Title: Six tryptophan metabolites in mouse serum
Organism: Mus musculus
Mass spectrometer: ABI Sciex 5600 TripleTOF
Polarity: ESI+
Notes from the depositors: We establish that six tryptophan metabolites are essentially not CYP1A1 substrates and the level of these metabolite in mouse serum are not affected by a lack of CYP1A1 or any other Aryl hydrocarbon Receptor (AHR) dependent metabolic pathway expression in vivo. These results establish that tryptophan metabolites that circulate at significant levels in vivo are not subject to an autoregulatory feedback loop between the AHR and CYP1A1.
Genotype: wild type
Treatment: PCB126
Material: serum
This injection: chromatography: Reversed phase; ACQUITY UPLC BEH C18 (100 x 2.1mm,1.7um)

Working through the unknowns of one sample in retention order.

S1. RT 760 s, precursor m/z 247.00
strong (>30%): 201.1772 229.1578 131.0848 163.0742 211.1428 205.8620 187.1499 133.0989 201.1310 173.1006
No confident formula. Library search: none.

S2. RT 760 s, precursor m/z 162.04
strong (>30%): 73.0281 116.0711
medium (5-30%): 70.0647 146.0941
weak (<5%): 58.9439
No confident formula. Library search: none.

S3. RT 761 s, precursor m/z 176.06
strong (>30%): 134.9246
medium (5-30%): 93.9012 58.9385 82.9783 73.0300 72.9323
Reads as inorganic or metal-containing ion. Confidence 0.80.

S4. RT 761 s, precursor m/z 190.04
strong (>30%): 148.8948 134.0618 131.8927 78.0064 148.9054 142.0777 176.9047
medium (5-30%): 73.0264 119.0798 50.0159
Reads as inorganic or metal-containing ion. This scan alone may not settle the call. Confidence 0.78.

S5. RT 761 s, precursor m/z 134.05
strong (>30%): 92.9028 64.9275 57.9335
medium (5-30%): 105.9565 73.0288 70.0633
Reads as inorganic or metal-containing ion. Confidence 0.80.

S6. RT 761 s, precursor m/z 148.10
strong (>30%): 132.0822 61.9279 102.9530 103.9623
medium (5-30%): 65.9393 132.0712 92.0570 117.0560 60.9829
Reads as inorganic or metal-containing ion. This scan alone may not settle the call. Confidence 0.78.

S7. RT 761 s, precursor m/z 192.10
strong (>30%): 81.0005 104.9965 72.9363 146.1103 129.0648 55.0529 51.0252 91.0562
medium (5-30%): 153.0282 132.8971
Reads as inorganic or metal-containing ion. This scan alone may not settle the call. Confidence 0.78.

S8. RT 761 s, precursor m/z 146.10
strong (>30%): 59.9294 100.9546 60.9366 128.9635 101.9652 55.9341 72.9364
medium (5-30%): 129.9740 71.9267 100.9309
Reads as inorganic or metal-containing ion. Confidence 0.80.

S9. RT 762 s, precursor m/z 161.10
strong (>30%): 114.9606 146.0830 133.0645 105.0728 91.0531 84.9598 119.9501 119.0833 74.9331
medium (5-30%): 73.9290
No confident formula. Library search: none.

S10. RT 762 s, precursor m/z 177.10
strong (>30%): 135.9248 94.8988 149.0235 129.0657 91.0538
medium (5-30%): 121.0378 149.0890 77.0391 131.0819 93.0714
Reads as inorganic or metal-containing ion. This scan alone may not settle the call. Confidence 0.78.

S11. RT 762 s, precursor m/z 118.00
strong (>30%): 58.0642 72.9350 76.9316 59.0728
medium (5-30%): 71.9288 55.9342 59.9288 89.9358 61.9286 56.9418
Reads as inorganic or metal-containing ion. Confidence 0.80.

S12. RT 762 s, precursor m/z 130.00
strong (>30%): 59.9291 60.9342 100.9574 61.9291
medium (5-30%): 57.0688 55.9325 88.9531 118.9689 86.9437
Reads as inorganic or metal-containing ion. Confidence 0.80.

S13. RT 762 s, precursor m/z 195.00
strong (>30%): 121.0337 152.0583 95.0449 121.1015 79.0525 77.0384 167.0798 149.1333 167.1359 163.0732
No confident formula. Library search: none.

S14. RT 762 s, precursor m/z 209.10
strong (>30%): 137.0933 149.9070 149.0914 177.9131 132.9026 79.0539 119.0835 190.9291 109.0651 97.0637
Reads as inorganic or metal-containing ion. This scan alone may not settle the call. Confidence 0.78.

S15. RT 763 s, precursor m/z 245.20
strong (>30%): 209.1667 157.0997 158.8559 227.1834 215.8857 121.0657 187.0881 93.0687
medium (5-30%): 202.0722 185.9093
Reads as inorganic or metal-containing ion. This scan alone may not settle the call. Confidence 0.78.

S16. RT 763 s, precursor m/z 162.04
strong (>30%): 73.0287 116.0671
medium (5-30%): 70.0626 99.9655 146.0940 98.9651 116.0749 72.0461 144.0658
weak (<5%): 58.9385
No confident formula. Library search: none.

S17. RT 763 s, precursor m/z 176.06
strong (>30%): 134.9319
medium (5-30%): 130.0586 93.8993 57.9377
Reads as inorganic or metal-containing ion. This scan alone may not settle the call. Confidence 0.78.

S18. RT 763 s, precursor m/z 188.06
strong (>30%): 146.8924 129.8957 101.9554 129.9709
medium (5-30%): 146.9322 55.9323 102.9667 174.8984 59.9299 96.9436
Reads as inorganic or metal-containing ion. Confidence 0.80.

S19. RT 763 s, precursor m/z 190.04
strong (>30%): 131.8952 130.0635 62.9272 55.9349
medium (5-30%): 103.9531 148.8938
Reads as inorganic or metal-containing ion. This scan alone may not settle the call. Confidence 0.78.

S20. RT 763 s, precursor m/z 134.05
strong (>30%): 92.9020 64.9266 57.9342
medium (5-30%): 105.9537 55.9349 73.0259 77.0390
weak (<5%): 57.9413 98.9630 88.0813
Reads as inorganic or metal-containing ion. Confidence 0.80.

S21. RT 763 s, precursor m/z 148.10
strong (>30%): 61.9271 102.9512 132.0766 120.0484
Reads as inorganic or metal-containing ion. This scan alone may not settle the call. Confidence 0.78.

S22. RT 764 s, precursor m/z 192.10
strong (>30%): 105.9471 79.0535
Reads as inorganic or metal-containing ion. This scan alone may not settle the call. Confidence 0.78.

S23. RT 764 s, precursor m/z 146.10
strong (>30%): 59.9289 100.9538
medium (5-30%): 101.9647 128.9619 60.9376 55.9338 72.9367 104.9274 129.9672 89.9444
Reads as inorganic or metal-containing ion. Confidence 0.80. The spectrum may be mixed.

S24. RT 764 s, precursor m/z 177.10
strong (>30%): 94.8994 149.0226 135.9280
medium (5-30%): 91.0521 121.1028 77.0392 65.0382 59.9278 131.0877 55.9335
Reads as inorganic or metal-containing ion. This scan alone may not settle the call. Confidence 0.78.

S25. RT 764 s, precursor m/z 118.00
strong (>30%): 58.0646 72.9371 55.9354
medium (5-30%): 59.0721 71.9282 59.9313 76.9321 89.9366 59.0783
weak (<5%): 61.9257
Reads as inorganic or metal-containing ion. Confidence 0.80.

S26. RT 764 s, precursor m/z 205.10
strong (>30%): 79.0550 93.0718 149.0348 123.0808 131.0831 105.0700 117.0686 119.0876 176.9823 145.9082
No confident formula. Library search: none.

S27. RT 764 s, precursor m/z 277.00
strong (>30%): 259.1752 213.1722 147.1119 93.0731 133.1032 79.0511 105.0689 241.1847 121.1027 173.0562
No confident formula. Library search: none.

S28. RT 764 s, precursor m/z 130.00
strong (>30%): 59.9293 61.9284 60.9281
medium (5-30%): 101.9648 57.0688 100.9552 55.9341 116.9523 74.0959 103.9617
Reads as inorganic or metal-containing ion. Confidence 0.80.

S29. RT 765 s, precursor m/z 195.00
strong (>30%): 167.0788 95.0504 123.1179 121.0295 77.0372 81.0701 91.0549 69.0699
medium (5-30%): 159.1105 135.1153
No confident formula. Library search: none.

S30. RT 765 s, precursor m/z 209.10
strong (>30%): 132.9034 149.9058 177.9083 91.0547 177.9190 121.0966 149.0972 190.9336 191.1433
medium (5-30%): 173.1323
Reads as inorganic or metal-containing ion. This scan alone may not settle the call. Confidence 0.78.
